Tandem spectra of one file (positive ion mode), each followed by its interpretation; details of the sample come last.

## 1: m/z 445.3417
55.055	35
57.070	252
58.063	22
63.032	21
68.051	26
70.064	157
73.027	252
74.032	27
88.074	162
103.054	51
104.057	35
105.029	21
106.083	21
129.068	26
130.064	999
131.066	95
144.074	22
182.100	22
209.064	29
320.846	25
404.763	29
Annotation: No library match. No formula scored well. Low-mass fragments fit 88.074 C4H10NO+, 73.027 C3H5O2+, 70.064 C4H8N+, 57.070 C4H9+. Commonly read as 70.064 (proline immonium), though other structures fit. It comes off at 2.5 min.

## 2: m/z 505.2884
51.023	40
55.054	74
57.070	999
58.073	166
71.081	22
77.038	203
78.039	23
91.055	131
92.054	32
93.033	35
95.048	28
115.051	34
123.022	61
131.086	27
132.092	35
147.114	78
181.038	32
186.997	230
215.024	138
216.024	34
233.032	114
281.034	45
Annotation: Ion formula probably C29H46O3PS+. It comes off at 3.2 min.
Peaks:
- m/z 51.023 C4H3+
- m/z 55.054 C4H7+
- m/z 57.070 C4H9+
- m/z 77.038 C6H5+
- m/z 91.055 C7H7+
Candidates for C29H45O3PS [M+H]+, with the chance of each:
- CSP(=O)(Oc1ccc(C(C)(C)C)cc1C(C)(C)C)Oc1ccc(C(C)(C)C)cc1C(C)(C)C (in silico) (0.15)
- something else (0.85)

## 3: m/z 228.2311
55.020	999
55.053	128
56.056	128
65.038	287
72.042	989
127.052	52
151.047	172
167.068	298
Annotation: Composition C14H30NO+; not identified further. This scan alone may not settle the call. Much of the strong signal is not assigned to this ion. It comes off at 2.7 min.

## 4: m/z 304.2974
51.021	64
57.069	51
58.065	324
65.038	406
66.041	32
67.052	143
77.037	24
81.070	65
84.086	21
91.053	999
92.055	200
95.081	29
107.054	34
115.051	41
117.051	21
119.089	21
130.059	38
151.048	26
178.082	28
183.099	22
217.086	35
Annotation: Likely Benzododecinium, CCCCCCCCCCCC[N+](C)(C)Cc1ccccc1 or a close isomer (C21H38N, [M]+). Class: Benzene and substituted derivatives. It comes off at 2.6 min.
Peaks:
- m/z 57.069 C4H9+
- m/z 58.065 C3H8N+
- m/z 65.038 C5H5+
- m/z 67.052 C5H7+
- m/z 81.070 C6H9+
- m/z 91.053 C7H7+
Candidates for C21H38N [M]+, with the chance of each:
- Benzododecinium, CCCCCCCCCCCC[N+](C)(C)Cc1ccccc1 (0.87)
- something else (0.13)

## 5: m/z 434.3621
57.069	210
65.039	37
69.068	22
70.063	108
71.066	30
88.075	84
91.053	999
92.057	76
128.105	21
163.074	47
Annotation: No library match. Ranked ion formulas (unconfirmed): C27H48NO3+ 0.81. If right, neutral C27H47NO3, [M+H]+. If C27H48NO3+: fragment formulas: 163.074 C10H11O2+, 91.053 C7H7+, 88.075 C4H10NO+, 57.069 C4H9+. It comes off at 2.9 min.

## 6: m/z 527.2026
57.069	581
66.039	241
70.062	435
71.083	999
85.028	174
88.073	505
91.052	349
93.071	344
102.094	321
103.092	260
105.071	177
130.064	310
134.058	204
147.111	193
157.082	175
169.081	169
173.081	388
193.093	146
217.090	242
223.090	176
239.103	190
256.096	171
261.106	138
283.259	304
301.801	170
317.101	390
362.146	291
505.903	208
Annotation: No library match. No formula scored well. Low-mass fragments fit 147.111 C6H15N2O2+, 93.071 C7H9+, 57.069 C4H9+. It comes off at 2.5 min.

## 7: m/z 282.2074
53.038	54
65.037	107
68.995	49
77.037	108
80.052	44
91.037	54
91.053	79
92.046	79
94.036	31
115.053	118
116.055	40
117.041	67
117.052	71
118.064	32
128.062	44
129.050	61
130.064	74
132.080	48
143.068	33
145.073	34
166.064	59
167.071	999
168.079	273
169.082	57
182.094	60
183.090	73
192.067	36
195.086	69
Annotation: Reads as siloxane background ion. This scan alone may not settle the call. It comes off at 2.0 min.

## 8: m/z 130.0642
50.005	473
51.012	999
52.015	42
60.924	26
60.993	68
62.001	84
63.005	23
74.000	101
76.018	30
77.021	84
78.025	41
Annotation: Ion formula probably C9H8N+. Much of the strong signal is not assigned to this ion. It comes off at 1.9 min.

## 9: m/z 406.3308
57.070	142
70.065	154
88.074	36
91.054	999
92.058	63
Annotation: Ion formula probably C25H44NO3+. It comes off at 2.5 min.
Peaks:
- m/z 57.070 C4H9+
- m/z 70.065 C4H8N+
- m/z 91.054 C7H7+

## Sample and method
Organism or sample type: Antarctic bacteria
Mass spectrometer: Agilent QTOF
Medium: IMA
Data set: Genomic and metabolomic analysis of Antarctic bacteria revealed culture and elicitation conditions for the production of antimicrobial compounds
